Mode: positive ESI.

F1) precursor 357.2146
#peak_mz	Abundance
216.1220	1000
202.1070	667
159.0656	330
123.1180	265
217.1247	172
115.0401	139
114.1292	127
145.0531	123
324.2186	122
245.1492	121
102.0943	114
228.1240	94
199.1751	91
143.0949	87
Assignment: Reads as magnesium adduct ion (MgC17H34N2O2Cl+). RT 3.3 min.

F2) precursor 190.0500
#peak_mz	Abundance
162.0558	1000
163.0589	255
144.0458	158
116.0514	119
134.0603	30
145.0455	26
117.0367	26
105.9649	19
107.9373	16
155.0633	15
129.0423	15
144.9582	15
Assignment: Precursor loses CO to 162.0558, CH2O2 to 144.0458. Tentative formulas, best first: C10H8NO3+ (38% of fragment height). If right, neutral C10H7NO3, [M+H]+. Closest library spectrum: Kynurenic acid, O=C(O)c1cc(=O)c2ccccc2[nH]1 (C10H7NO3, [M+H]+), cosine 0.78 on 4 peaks; too weak to name it. RT 1.2 min.

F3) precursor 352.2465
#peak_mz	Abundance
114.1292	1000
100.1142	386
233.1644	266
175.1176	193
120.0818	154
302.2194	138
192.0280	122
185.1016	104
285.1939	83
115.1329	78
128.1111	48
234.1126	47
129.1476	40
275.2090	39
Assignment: Tentative composition C20H34NO4+. A better scan would help confirm this. RT 3.4 min.

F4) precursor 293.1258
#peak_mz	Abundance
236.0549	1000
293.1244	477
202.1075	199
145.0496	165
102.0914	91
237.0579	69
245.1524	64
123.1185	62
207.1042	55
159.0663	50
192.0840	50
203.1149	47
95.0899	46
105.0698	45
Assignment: Tentatively Quinolactacin A, CCC(C)C1N=C(O)c2c1n(C)c1ccccc1c2=O (C16H18N2O2, [M+Na]+). RT 3.4 min.
Annotated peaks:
102.0914 C5H12NO+
105.0698 C8H9+
145.0496 C7H8NNaO+•
202.1075 C10H15N2NaO+•
236.0549 C12H9N2NaO2+•
293.1244 C16H18N2NaO2+ (precursor)
Ranked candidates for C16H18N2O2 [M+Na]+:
Quinolactacin A, CCC(C)C1N=C(O)c2c1n(C)c1ccccc1c2=O: 0.57
Quinolactacin E, CC(C)CC1NC(=O)c2c1n(C)c1ccccc1c2=O: 0.14
something else: 0.29

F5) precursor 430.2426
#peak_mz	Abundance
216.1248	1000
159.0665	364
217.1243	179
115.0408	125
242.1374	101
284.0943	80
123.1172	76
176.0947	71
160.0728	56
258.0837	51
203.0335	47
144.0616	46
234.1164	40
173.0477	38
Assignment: Tentative composition C21H36NO8+. A better scan would help confirm this. RT 3.3 min.

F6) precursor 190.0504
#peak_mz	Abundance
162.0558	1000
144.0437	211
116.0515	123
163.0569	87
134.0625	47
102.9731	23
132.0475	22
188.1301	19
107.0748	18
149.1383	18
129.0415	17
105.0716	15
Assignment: Precursor loses CO to 162.0558, C2H2O3 to 116.0515. Tentative formulas, best first: C10H8NO3+ (34% of fragment height). If right, neutral C10H7NO3, [M+H]+. If C10H8NO3+: fragments: 162.0558 C9H8NO2+, 144.0437 C9H6NO+. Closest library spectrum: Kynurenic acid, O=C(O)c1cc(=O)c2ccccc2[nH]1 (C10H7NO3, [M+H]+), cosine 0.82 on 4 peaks; too weak to name it. RT 1.3 min.

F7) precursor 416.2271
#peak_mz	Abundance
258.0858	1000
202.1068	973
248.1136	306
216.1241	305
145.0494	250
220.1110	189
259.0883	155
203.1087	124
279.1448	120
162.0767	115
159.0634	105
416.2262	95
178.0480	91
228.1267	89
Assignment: C20H34NO8+; most likely C20H33NO8 as [M+H]+. No structure assigned. A better scan would help confirm this. RT 2.9 min.
Annotated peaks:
145.0494 C6H9O4+
162.0767 C6H12NO4+
202.1068 C9H16NO4+
216.1241 C10H18NO4+
248.1136 C10H18NO6+
279.1448 C12H23O7+
416.2262 C20H34NO8+ (precursor)
Ranked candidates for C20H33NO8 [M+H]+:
COC(=O)CCC(=O)OCCN1C(C)(C)CC(OC(=O)CCC(=O)O)CC1(C)C (in silico): 0.16
something else: 0.84

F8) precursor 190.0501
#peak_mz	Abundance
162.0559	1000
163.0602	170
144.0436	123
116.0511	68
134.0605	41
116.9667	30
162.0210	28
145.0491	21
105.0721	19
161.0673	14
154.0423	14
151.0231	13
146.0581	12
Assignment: Precursor loses CO to 162.0559. Tentative formulas, best first: C10H8NO3+ (36% of fragment height). If right, neutral C10H7NO3, [M+H]+. If C10H8NO3+: fragments: 162.0559 C9H8NO2+, 134.0605 C8H8NO+. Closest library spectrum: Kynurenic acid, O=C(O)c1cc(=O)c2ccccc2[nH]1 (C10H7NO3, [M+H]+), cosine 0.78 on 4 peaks; too weak to name it. RT 1.3 min.

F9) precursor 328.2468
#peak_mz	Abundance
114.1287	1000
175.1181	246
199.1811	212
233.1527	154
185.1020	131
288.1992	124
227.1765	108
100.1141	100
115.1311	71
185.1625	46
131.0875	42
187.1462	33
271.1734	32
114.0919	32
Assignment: Tentative composition C18H34NO4+. A better scan would help confirm this. RT 3.3 min.
Annotated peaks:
114.1287 C7H16N+
233.1527 C15H21O2+

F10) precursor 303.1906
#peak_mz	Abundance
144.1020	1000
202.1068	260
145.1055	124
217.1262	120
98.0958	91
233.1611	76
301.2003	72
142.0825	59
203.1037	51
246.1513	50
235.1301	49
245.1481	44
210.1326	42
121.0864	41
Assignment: C14H27N2O5+; most likely C14H26N2O5 as [M+H]+. No structure assigned. Class: Carboxylic acids and derivatives. RT 2.8 min.
Annotated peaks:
98.0958 C6H12N+
121.0864 C5H13O3+
144.1020 C7H14NO2+
202.1068 C9H16NO4+
203.1037 C8H15N2O4+
235.1301 C9H19N2O5+

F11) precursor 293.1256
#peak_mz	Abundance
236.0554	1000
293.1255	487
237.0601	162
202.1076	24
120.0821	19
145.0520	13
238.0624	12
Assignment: [M+Na]+ of C16H18N2O2, probably Quinolactacin A, CCC(C)C1N=C(O)c2c1n(C)c1ccccc1c2=O. RT 3.4 min.
Annotated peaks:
236.0554 C12H9N2NaO2+•
293.1255 C16H18N2NaO2+ (precursor)
Ranked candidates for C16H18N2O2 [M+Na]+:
Quinolactacin A, CCC(C)C1N=C(O)c2c1n(C)c1ccccc1c2=O: 0.74
Quinolactacin E, CC(C)CC1NC(=O)c2c1n(C)c1ccccc1c2=O: 0.04
something else: 0.22

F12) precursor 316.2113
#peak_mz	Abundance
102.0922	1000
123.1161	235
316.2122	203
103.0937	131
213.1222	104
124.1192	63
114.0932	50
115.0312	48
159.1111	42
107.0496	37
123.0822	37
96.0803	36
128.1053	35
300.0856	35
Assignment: The ion is C16H30NO5+. A better scan would help confirm this. RT 2.3 min.
Annotated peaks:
102.0922 C5H12NO+
123.1161 C9H15+
316.2122 C16H30NO5+ (precursor)

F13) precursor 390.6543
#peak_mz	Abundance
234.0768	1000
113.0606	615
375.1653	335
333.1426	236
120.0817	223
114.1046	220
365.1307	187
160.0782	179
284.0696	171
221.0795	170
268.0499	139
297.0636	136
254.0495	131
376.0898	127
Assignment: Low-mass fragments fit 120.0817 C8H10N+, 113.0606 C6H9O2+. Commonly read as 120.0817 (phenylalanine immonium), though other structures fit. RT 2.4 min.

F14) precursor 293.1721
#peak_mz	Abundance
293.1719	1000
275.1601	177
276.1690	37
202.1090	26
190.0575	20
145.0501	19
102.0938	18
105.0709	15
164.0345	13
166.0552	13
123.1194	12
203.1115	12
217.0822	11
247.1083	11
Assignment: The ion is C15H26NaO4+. A better scan would help confirm this. RT 2.8 min.

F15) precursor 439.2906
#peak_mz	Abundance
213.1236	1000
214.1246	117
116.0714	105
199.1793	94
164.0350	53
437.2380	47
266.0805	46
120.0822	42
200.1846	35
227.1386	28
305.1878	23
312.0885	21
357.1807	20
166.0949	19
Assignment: [M+H]+ of C22H38N4O5; a weak lead is CCC(C)C(N)C(=O)NC(CC(C)C)C(=O)N1CCCC1C(=O)N1CCCC1C(=O)O or something close to it. Class: Polypeptides. RT 2.9 min.
Annotated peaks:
116.0714 C5H10NO2+
164.0350 C8H6NO3+
213.1236 C10H17N2O3+
Ranked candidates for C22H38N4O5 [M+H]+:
CCC(C)C(N)C(=O)NC(CC(C)C)C(=O)N1CCCC1C(=O)N1CCCC1C(=O)O: 0.15
CCC(C)C(NC(=O)C(N)CC(C)C)C(=O)N1CCCC1C(=O)N1CCCC1C(=O)O (in silico): 0.06
CC(C)CC(N)C(=O)NC(CC(C)C)C(=O)N1CCCC1C(=O)N1CCCC1C(=O)O (in silico): 0.05
CCC(C)C(N)C(=O)NC(C(=O)N1CCCC1C(=O)N1CCCC1C(=O)O)C(C)CC (in silico): 0.04
something else: 0.70

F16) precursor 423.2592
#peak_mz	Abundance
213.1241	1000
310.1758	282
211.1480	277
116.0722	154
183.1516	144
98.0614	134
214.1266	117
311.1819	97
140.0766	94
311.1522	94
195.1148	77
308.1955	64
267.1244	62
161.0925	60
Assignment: C21H35N4O5+; most likely C21H34N4O5 as [M+H]+. No structure assigned. Class: Polypeptides. A better scan would help confirm this. RT 2.1 min.
Annotated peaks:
161.0925 C6H13N2O3+
211.1480 C16H19+
213.1241 C10H17N2O3+
267.1244 C14H19O5+
310.1758 C15H24N3O4+
Ranked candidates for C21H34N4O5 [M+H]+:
CC(C)CC(N)C(=O)N1CCCC1C(=O)N1CCCC1C(=O)N1CCCC1C(=O)O (in silico): 0.11
CCC(C)C(N)C(=O)N1CCCC1C(=O)N1CCCC1C(=O)N1CCCC1C(=O)O (in silico): 0.08
something else: 0.81

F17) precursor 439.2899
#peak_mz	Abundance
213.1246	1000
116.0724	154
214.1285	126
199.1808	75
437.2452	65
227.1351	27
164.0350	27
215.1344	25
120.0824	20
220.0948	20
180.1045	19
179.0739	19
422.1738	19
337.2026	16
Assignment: [M+H]+ of C22H38N4O5; a weak lead is CCC(C)C(N)C(=O)NC(CC(C)C)C(=O)N1CCCC1C(=O)N1CCCC1C(=O)O or something close to it. Class: Polypeptides. RT 2.8 min.
Annotated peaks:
199.1808 C11H23N2O+
213.1246 C10H17N2O3+
Ranked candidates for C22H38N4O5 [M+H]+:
CCC(C)C(N)C(=O)NC(CC(C)C)C(=O)N1CCCC1C(=O)N1CCCC1C(=O)O: 0.15
CCC(C)C(NC(=O)C(N)CC(C)C)C(=O)N1CCCC1C(=O)N1CCCC1C(=O)O (in silico): 0.06
CC(C)CC(N)C(=O)NC(CC(C)C)C(=O)N1CCCC1C(=O)N1CCCC1C(=O)O (in silico): 0.05
CCC(C)C(N)C(=O)NC(C(=O)N1CCCC1C(=O)N1CCCC1C(=O)O)C(C)CC (in silico): 0.04
something else: 0.70

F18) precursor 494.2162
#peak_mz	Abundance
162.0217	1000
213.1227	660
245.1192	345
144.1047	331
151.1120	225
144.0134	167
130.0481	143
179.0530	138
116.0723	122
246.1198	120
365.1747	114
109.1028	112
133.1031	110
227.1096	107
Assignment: C20H36N3O9S+; most likely C20H35N3O9S as [M+H]+. No structure assigned. RT 2.9 min.
Annotated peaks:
144.0134 CH6NO7+
151.1120 C10H15O+
162.0217 C5H8NO3S+
179.0530 C10H11OS+
213.1227 C10H17N2O3+
227.1096 C12H19O2S+
365.1747 C15H29N2O6S+

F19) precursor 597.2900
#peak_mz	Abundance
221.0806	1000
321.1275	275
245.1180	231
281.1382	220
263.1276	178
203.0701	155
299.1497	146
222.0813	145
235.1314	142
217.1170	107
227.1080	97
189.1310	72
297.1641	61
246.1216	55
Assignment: Tentative composition C30H45O12+. RT 3.2 min.
Annotated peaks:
203.0701 C12H11O3+
221.0806 C12H13O4+
227.1080 C15H15O2+
245.1180 C15H17O3+
263.1276 C15H19O4+
281.1382 C15H21O5+
297.1641 C23H21+
299.1497 C15H23O6+
321.1275 C24H17O+
Ranked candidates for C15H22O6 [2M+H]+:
Hydroheptilidic-acid, CC(C)C1CCC2(O)COC(=O)C2C1C=C(CO)C(=O)O: 0.30
CC(C)C1CCC(O)(CO)C2C(=O)OCC(C(=O)O)=CC12: 0.07
C=C(C(=O)O)C(O)C1C(C(C)C)CCC2(O)COC(=O)C12: 0.03
something else: 0.60

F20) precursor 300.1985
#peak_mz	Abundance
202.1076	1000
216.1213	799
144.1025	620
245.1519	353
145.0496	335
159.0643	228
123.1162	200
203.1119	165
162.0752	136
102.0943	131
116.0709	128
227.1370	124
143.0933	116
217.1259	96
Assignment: Low-mass fragments fit 144.1025 C7H14NO2+, 123.1162 C9H15+, 116.0709 C5H10NO2+. RT 2.8 min.

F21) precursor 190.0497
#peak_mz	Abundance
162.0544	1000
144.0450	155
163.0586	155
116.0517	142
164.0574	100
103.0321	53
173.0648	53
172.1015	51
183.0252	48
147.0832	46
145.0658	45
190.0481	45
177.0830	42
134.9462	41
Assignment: Tentative composition C10H8NO3+. This spectrum alone may not be enough to confirm it. RT 1.1 min.
Annotated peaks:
144.0450 C9H6NO+
162.0544 C9H8NO2+
190.0481 C10H8NO3+ (precursor)
Ranked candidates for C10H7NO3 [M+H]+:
Kynurenic acid, O=C(O)c1cc(=O)c2ccccc2[nH]1: 0.20
8-hydroxy-2-quinolinecarboxylic acid, O=C(O)c1ccc2cccc(O)c2n1: 0.05
something else: 0.75

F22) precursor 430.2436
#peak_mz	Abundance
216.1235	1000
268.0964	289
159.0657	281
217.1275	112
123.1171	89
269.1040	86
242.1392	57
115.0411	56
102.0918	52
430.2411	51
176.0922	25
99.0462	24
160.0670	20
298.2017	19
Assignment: [M+H]+ of C21H35NO8, probably COC(=O)CCC(=O)OCCN1C(C)(C)CC(OC(=O)CCC(=O)OC)CC1(C)C. Class: Carboxylic acids and derivatives. RT 3.2 min.
Annotated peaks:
102.0918 C5H12NO+
123.1171 C9H15+
159.0657 C7H11O4+
216.1235 C10H18NO4+
242.1392 C12H20NO4+
430.2411 C21H36NO8+ (precursor)
Ranked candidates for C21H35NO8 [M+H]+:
COC(=O)CCC(=O)OCCN1C(C)(C)CC(OC(=O)CCC(=O)OC)CC1(C)C: 0.76
something else: 0.24

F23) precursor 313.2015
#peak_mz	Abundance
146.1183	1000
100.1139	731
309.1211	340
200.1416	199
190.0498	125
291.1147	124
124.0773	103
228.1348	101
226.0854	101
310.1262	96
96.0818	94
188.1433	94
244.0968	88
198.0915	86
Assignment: Low-mass fragments fit 146.1183 C7H16NO2+, 96.0818 C6H10N+. RT 3.5 min.

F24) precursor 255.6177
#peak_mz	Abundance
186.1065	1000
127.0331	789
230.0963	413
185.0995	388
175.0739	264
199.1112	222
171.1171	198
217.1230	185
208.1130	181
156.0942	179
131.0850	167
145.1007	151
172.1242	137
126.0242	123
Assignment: Not annotated. RT 2.8 min.

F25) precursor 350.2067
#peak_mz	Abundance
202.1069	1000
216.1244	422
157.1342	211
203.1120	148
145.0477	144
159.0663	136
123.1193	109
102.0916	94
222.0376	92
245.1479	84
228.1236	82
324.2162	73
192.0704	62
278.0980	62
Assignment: Tentative composition C18H28N3O4+. A better scan would help confirm this. RT 3.1 min.
Annotated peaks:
102.0916 C5H12NO+
157.1342 C8H17N2O+
159.0663 C7H11O4+
202.1069 C9H16NO4+
216.1244 C10H18NO4+
228.1236 C11H18NO4+

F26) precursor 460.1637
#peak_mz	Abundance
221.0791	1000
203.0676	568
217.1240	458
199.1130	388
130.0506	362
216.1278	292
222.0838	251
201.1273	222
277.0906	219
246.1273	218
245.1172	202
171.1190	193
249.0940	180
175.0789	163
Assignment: Tentative composition C20H30NO9S+. RT 2.9 min.
Annotated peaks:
130.0506 C5H8NO3+
175.0789 C8H15O2S+
199.1130 C14H15O+
201.1273 C14H17O+
245.1172 C15H17O3+
246.1273 C18H16N+
249.0940 C14H17O2S+
277.0906 C15H17O3S+

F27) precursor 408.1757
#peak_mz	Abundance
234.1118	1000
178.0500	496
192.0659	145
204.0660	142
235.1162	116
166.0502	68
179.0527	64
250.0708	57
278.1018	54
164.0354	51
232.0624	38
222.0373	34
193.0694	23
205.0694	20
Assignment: C19H26N3O7+; most likely C19H25N3O7 as [M+H]+. No structure assigned. Class: Carboxylic acids and derivatives. RT 3.2 min.
Annotated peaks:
164.0354 C8H6NO3+
166.0502 C8H8NO3+
178.0500 C9H8NO3+
192.0659 C10H10NO3+
204.0660 C11H10NO3+
234.1118 C13H16NO3+
250.0708 C12H12NO5+
278.1018 C14H16NO5+
Ranked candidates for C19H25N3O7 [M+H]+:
CC(C)CC(C(=O)NC(CCC(N)=O)C(=O)O)N1Cc2c(O)cc(O)cc2C1=O (in silico): 0.12
CCC(C)C(C(=O)NC(CCC(N)=O)C(=O)O)N1Cc2c(O)cc(O)cc2C1=O (in silico): 0.03
something else: 0.85

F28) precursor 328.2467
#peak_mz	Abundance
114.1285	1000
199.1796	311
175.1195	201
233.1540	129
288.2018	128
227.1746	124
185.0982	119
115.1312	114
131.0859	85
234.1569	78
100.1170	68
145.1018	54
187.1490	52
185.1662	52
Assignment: Tentative composition C18H34NO4+. A better scan would help confirm this. RT 3.3 min.
Annotated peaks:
114.1285 C7H16N+
131.0859 C10H11+
145.1018 C11H13+
233.1540 C15H21O2+

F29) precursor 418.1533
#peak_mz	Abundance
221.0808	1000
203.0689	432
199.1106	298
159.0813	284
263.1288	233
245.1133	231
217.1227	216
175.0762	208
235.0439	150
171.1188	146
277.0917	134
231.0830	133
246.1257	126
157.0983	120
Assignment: No annotation. RT 2.3 min.

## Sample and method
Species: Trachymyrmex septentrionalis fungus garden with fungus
Acquired on: maXis
Run details: material: fungus garden; strain: JKS1884; method: C18 reverse phase, ESI positive, maXis Q-TOF; extract: dichloromethane-methanol 2:1
Data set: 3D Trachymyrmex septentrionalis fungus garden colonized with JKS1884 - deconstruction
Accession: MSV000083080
